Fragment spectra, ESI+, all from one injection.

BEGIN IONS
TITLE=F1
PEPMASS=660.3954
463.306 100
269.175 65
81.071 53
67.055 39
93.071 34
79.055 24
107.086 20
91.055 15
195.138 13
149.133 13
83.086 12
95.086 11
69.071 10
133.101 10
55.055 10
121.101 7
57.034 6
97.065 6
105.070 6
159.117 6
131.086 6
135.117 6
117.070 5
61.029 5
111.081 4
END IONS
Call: C33H58NO12+; most likely C33H54O12 as [M+NH4]+. No structure assigned. Estimated probability 0.81. CE 27.5.
Peak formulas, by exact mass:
463.306: C27H43O6+
269.175: C15H25O4+
195.138: C12H19O2+
159.117: C12H15+
149.133: C11H17+
135.117: C10H15+
133.101: C10H13+
131.086: C10H11+
121.101: C9H13+
117.070: C9H9+
111.081: C7H11O+
107.086: C8H11+
105.070: C8H9+
97.065: C6H9O+
95.086: C7H11+
93.071: C7H9+
91.055: C7H7+
83.086: C6H11+
81.071: C6H9+
79.055: C6H7+
69.071: C5H9+
67.055: C5H7+
61.029: C2H5O2+
57.034: C3H5O+
55.055: C4H7+

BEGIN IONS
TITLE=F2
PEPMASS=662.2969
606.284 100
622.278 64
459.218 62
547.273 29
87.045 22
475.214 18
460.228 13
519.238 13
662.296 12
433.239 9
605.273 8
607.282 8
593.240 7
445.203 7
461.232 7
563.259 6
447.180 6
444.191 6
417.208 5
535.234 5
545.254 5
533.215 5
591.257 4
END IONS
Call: Neutral losses: C8H13NO5 to 459.218. Fragments with one fitting formula: 87.045 C4H7O2+. CE 27.5.

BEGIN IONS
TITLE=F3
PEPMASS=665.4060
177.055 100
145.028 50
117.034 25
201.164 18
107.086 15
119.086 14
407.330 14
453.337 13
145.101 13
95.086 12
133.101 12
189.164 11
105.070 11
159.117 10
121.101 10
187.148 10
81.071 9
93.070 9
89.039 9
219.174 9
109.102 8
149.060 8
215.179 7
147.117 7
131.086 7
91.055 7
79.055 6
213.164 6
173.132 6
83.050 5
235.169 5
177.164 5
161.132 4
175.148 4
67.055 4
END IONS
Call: C40H57O8+; most likely C40H56O8 as [M+H]+. No structure assigned. Estimated probability 0.97. CE 27.5.
Peak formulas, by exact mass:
453.337: C30H45O3+
407.330: C29H43O+
219.174: C15H23O+
215.179: C16H23+
213.164: C16H21+
201.164: C15H21+
189.164: C14H21+
187.148: C14H19+
177.164: C13H21+
177.055: C10H9O3+
175.148: C13H19+
173.132: C13H17+
161.132: C12H17+
159.117: C12H15+
149.060: C9H9O2+
147.117: C11H15+
145.101: C11H13+
145.028: C9H5O2+
133.101: C10H13+
131.086: C10H11+
121.101: C9H13+
119.086: C9H11+
117.034: C8H5O+
109.102: C8H13+
107.086: C8H11+
105.070: C8H9+
95.086: C7H11+
93.070: C7H9+
91.055: C7H7+
89.039: C7H5+
83.050: C5H7O+
81.071: C6H9+
79.055: C6H7+
67.055: C5H7+
Structure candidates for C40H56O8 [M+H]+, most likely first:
3-O-trans-Feruloyleuscaphic acid, COc1cc(C=CC(=O)OC2C(O)CC3(C)C(CCC4(C)C3CC=C3C5C(C(=O)O)(CCC(C)C5(C)O)CCC34C)C2(C)C)ccc1O, p=0.14
COc1cc(C=CC(=O)OCC2(C)C(O)C(O)CC3(C)C2CCC2(C)C3CC=C3C4CC(C)(C)CCC4(C(=O)O)CCC32C)ccc1O (in silico), p=0.03
something else, p=0.83

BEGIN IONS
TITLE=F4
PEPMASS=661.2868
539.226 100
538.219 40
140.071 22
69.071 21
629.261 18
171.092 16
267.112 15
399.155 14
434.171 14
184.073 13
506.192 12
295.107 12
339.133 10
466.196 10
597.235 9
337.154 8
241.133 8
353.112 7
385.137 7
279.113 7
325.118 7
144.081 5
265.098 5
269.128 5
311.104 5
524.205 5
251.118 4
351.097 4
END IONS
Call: Neutral losses: CH4O to 629.261. Fragments with one fitting formula: 171.092 C11H11N2+, 144.081 C10H10N+, 140.071 C7H10NO2+. CE 27.5.

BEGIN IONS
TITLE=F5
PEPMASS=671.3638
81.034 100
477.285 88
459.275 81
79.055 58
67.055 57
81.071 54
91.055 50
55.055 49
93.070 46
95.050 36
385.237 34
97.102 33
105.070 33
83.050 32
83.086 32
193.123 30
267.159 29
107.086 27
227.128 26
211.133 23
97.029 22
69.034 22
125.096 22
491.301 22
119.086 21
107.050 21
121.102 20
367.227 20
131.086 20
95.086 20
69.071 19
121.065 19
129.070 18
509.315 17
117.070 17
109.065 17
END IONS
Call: C34H55O13+; most likely C34H54O13 as [M+H]+. No structure assigned. Estimated probability 0.76. CE 27.5.
Peak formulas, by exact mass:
491.301: C28H43O7+
477.285: C27H41O7+
459.275: C27H39O6+
367.227: C24H31O3+
267.159: C15H23O4+
227.128: C12H19O4+
211.133: C12H19O3+
193.123: C12H17O2+
131.086: C10H11+
129.070: C10H9+
125.096: C8H13O+
121.102: C9H13+
121.065: C8H9O+
119.086: C9H11+
117.070: C9H9+
109.065: C7H9O+
107.086: C8H11+
107.050: C7H7O+
105.070: C8H9+
97.102: C7H13+
97.029: C5H5O2+
95.086: C7H11+
95.050: C6H7O+
93.070: C7H9+
91.055: C7H7+
83.086: C6H11+
83.050: C5H7O+
81.071: C6H9+
81.034: C5H5O+
79.055: C6H7+
69.071: C5H9+
69.034: C4H5O+
67.055: C5H7+
55.055: C4H7+

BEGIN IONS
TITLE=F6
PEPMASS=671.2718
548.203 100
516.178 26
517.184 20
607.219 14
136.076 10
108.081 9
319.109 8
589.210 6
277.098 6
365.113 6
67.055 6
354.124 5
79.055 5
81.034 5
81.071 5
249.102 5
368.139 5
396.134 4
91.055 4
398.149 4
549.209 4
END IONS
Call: Candidate ion formulas, none certain: C36H39N4O9+ 0.12. Fragments with one fitting formula: 136.076 C8H10NO+, 108.081 C7H10N+, 81.071 C6H9+, 81.034 C5H5O+. CE 27.5.

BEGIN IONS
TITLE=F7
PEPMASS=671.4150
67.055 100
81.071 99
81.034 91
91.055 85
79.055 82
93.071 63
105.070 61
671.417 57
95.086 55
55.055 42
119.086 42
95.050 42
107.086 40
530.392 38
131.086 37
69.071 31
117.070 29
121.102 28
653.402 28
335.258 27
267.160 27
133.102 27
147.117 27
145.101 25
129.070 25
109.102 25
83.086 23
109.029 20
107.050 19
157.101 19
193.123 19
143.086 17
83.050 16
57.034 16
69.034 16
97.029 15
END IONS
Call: Fragments with one fitting formula: 157.101 C12H13+, 147.117 C11H15+, 145.101 C11H13+, 143.086 C11H11+, 133.102 C10H13+, 131.086 C10H11+, 129.070 C10H9+, 121.102 C9H13+, 119.086 C9H11+, 117.070 C9H9+, 109.102 C8H13+, 109.029 C6H5O2+, 107.086 C8H11+, 107.050 C7H7O+, 105.070 C8H9+, 97.029 C5H5O2+, 95.086 C7H11+, 95.050 C6H7O+, 93.071 C7H9+, 91.055 C7H7+, 83.086 C6H11+, 83.050 C5H7O+, 81.071 C6H9+, 81.034 C5H5O+, 79.055 C6H7+. Possible markers: 91.055 (benzyl or tropylium). CE 27.5.

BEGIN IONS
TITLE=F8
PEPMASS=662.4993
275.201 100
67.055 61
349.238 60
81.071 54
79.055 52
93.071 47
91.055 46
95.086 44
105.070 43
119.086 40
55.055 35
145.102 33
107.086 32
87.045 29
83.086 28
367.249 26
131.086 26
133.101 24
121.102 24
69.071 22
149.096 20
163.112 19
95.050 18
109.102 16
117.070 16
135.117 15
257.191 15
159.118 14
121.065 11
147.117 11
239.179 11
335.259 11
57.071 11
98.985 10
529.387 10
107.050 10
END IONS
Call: Tentative composition C39H68NO7+. Estimated probability 0.59. CE 27.5.
Peak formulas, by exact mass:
367.249: C21H35O5+
349.238: C21H33O4+
335.259: C21H35O3+
275.201: C18H27O2+
257.191: C18H25O+
239.179: C18H23+
163.112: C11H15O+
159.118: C12H15+
149.096: C10H13O+
147.117: C11H15+
145.102: C11H13+
135.117: C10H15+
133.101: C10H13+
131.086: C10H11+
121.102: C9H13+
121.065: C8H9O+
119.086: C9H11+
117.070: C9H9+
109.102: C8H13+
107.086: C8H11+
107.050: C7H7O+
105.070: C8H9+
95.086: C7H11+
95.050: C6H7O+
93.071: C7H9+
91.055: C7H7+
87.045: C4H7O2+
83.086: C6H11+
81.071: C6H9+
79.055: C6H7+
69.071: C5H9+
67.055: C5H7+
57.071: C4H9+
55.055: C4H7+

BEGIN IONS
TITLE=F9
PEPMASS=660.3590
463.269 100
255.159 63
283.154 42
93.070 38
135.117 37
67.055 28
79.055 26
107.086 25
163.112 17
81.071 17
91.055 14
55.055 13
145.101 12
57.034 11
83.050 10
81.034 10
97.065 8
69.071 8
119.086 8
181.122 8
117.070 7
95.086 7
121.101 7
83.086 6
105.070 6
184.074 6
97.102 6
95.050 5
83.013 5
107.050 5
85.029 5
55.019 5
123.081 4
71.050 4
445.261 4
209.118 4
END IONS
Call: C32H54NO13+; most likely C32H50O13 as [M+NH4]+. No structure assigned. Estimated probability 0.81. CE 27.5.
Peak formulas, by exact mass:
463.269: C26H39O7+
283.154: C15H23O5+
255.159: C14H23O4+
209.118: C12H17O3+
181.122: C11H17O2+
163.112: C11H15O+
145.101: C11H13+
135.117: C10H15+
123.081: C8H11O+
121.101: C9H13+
119.086: C9H11+
117.070: C9H9+
107.086: C8H11+
107.050: C7H7O+
105.070: C8H9+
97.102: C7H13+
97.065: C6H9O+
95.086: C7H11+
95.050: C6H7O+
93.070: C7H9+
91.055: C7H7+
85.029: C4H5O2+
83.086: C6H11+
83.050: C5H7O+
83.013: C4H3O2+
81.071: C6H9+
81.034: C5H5O+
79.055: C6H7+
71.050: C4H7O+
69.071: C5H9+
67.055: C5H7+
57.034: C3H5O+
55.055: C4H7+
55.019: C3H3O+

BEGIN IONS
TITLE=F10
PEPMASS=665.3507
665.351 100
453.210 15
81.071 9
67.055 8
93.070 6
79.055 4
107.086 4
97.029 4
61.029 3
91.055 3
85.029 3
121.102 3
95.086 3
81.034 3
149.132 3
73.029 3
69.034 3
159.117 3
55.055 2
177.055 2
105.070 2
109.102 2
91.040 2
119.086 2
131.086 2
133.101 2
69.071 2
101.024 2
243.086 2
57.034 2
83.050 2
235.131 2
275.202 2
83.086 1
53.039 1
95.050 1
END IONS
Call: C33H54NaO12+; most likely C33H54O12 as [M+Na]+. No structure assigned. Estimated probability 0.77. CE 27.5.
Peak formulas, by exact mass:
665.351: precursor
453.210: C21H34NaO9+
275.202: C18H27O2+
235.131: C12H20NaO3+
177.055: C10H9O3+
159.117: C12H15+
149.132: C11H17+
133.101: C10H13+
131.086: C10H11+
121.102: C9H13+
119.086: C9H11+
109.102: C8H13+
107.086: C8H11+
105.070: C8H9+
101.024: C4H5O3+
97.029: C5H5O2+
95.086: C7H11+
95.050: C6H7O+
93.070: C7H9+
91.055: C7H7+
91.040: C3H7O3+
85.029: C4H5O2+
83.086: C6H11+
83.050: C5H7O+
81.071: C6H9+
81.034: C5H5O+
79.055: C6H7+
73.029: C3H5O2+
69.071: C5H9+
69.034: C4H5O+
67.055: C5H7+
61.029: C2H5O2+
57.034: C3H5O+
55.055: C4H7+
53.039: C4H5+

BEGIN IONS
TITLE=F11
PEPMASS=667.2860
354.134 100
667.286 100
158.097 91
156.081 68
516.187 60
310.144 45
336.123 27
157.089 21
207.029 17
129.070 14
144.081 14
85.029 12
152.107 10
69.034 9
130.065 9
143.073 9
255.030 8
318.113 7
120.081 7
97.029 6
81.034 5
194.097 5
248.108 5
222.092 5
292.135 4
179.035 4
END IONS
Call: Candidate ion formulas, none certain: C35H43N2O11+ 0.24. Fragments with one fitting formula: 158.097 C11H12N+, 156.081 C11H10N+, 152.107 C9H14NO+, 144.081 C10H10N+, 130.065 C9H8N+, 129.070 C10H9+, 120.081 C8H10N+, 97.029 C5H5O2+, 85.029 C4H5O2+, 69.034 C4H5O+. CE 27.5.

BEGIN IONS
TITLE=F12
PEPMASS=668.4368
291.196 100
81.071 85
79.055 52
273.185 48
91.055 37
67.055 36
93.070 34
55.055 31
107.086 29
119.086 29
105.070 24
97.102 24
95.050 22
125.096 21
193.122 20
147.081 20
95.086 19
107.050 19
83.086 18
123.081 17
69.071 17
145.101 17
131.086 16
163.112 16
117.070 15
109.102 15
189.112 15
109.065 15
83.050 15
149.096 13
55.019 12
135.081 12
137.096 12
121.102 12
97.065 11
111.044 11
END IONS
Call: C36H62NO10+; most likely C36H58O10 as [M+NH4]+. No structure assigned. Estimated probability 0.79. CE 27.5.
Peak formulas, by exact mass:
291.196: C18H27O3+
273.185: C18H25O2+
193.122: C12H17O2+
189.112: C9H17O4+
163.112: C11H15O+
149.096: C10H13O+
147.081: C10H11O+
145.101: C11H13+
137.096: C9H13O+
135.081: C9H11O+
131.086: C10H11+
125.096: C8H13O+
123.081: C8H11O+
121.102: C9H13+
119.086: C9H11+
117.070: C9H9+
111.044: C6H7O2+
109.102: C8H13+
109.065: C7H9O+
107.086: C8H11+
107.050: C7H7O+
105.070: C8H9+
97.102: C7H13+
97.065: C6H9O+
95.086: C7H11+
95.050: C6H7O+
93.070: C7H9+
91.055: C7H7+
83.086: C6H11+
83.050: C5H7O+
81.071: C6H9+
79.055: C6H7+
69.071: C5H9+
67.055: C5H7+
55.055: C4H7+
55.019: C3H3O+

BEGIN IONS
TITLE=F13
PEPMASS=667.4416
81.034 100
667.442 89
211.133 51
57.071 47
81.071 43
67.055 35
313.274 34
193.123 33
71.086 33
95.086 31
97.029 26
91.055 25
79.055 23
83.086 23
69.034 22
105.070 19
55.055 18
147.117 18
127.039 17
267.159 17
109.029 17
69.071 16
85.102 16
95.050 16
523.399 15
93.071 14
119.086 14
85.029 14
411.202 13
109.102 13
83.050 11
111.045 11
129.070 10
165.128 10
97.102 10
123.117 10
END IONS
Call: Fragments with one fitting formula: 165.128 C11H17O+, 147.117 C11H15+, 129.070 C10H9+, 127.039 C6H7O3+, 123.117 C9H15+, 119.086 C9H11+, 111.045 C6H7O2+, 109.102 C8H13+, 109.029 C6H5O2+, 105.070 C8H9+, 97.102 C7H13+, 97.029 C5H5O2+, 95.086 C7H11+, 95.050 C6H7O+, 93.071 C7H9+, 91.055 C7H7+, 85.102 C6H13+, 85.029 C4H5O2+, 83.086 C6H11+, 83.050 C5H7O+, 81.071 C6H9+, 81.034 C5H5O+, 79.055 C6H7+. Possible markers: 91.055 (benzyl or tropylium). CE 27.5.

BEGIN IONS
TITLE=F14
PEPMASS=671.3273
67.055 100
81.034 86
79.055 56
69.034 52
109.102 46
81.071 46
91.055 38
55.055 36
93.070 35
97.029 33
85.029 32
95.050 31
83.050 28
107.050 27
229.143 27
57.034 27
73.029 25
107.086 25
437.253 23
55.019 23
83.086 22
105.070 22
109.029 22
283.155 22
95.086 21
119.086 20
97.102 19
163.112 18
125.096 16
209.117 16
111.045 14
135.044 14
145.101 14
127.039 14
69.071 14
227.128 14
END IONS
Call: Tentative composition C33H51O14+. Estimated probability 0.63. CE 27.5.
Peak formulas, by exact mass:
437.253: C24H37O7+
283.155: C15H23O5+
229.143: C12H21O4+
227.128: C12H19O4+
209.117: C12H17O3+
163.112: C11H15O+
145.101: C11H13+
135.044: C8H7O2+
127.039: C6H7O3+
125.096: C8H13O+
119.086: C9H11+
111.045: C6H7O2+
109.102: C8H13+
109.029: C6H5O2+
107.086: C8H11+
107.050: C7H7O+
105.070: C8H9+
97.102: C7H13+
97.029: C5H5O2+
95.086: C7H11+
95.050: C6H7O+
93.070: C7H9+
91.055: C7H7+
85.029: C4H5O2+
83.086: C6H11+
83.050: C5H7O+
81.071: C6H9+
81.034: C5H5O+
79.055: C6H7+
73.029: C3H5O2+
69.071: C5H9+
69.034: C4H5O+
67.055: C5H7+
57.034: C3H5O+
55.055: C4H7+
55.019: C3H3O+

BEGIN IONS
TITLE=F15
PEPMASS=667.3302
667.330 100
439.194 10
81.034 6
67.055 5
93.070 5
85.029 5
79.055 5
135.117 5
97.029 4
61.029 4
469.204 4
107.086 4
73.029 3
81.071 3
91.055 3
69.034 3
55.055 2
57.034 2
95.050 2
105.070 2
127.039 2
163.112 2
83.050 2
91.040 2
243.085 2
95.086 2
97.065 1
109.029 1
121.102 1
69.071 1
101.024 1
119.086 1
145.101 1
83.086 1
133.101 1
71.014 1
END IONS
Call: Tentative composition C32H52NaO13+. Estimated probability 0.59. CE 27.5.
Peak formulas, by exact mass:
667.330: precursor
469.204: C21H34NaO10+
439.194: C20H32NaO9+
243.085: C9H16NaO6+
163.112: C11H15O+
145.101: C11H13+
135.117: C10H15+
133.101: C10H13+
127.039: C6H7O3+
121.102: C9H13+
119.086: C9H11+
109.029: C6H5O2+
107.086: C8H11+
105.070: C8H9+
101.024: C4H5O3+
97.065: C6H9O+
97.029: C5H5O2+
95.086: C7H11+
95.050: C6H7O+
93.070: C7H9+
91.055: C7H7+
91.040: C3H7O3+
85.029: C4H5O2+
83.086: C6H11+
83.050: C5H7O+
81.071: C6H9+
81.034: C5H5O+
79.055: C6H7+
73.029: C3H5O2+
71.014: C3H3O2+
69.071: C5H9+
69.034: C4H5O+
67.055: C5H7+
61.029: C2H5O2+
57.034: C3H5O+
55.055: C4H7+

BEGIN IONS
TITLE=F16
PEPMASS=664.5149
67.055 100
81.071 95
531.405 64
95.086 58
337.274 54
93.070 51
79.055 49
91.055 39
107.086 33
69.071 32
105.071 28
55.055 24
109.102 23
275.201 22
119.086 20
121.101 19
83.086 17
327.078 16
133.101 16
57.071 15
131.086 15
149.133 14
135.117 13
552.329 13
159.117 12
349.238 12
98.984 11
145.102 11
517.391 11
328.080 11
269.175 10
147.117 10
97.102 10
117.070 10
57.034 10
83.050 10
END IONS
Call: Tentative composition C39H70NO7+. CE 27.5.
Peak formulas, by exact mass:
531.405: C33H55O5+
517.391: C32H53O5+
349.238: C21H33O4+
337.274: C21H37O3+
275.201: C18H27O2+
269.175: C15H25O4+
159.117: C12H15+
149.133: C11H17+
147.117: C11H15+
145.102: C11H13+
135.117: C10H15+
133.101: C10H13+
131.086: C10H11+
121.101: C9H13+
119.086: C9H11+
117.070: C9H9+
109.102: C8H13+
107.086: C8H11+
105.071: C8H9+
97.102: C7H13+
95.086: C7H11+
93.070: C7H9+
91.055: C7H7+
83.086: C6H11+
83.050: C5H7O+
81.071: C6H9+
79.055: C6H7+
69.071: C5H9+
67.055: C5H7+
57.071: C4H9+
57.034: C3H5O+
55.055: C4H7+

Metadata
Study organism: Nyssa sinensis
MS platform: Q Exactive
Dataset: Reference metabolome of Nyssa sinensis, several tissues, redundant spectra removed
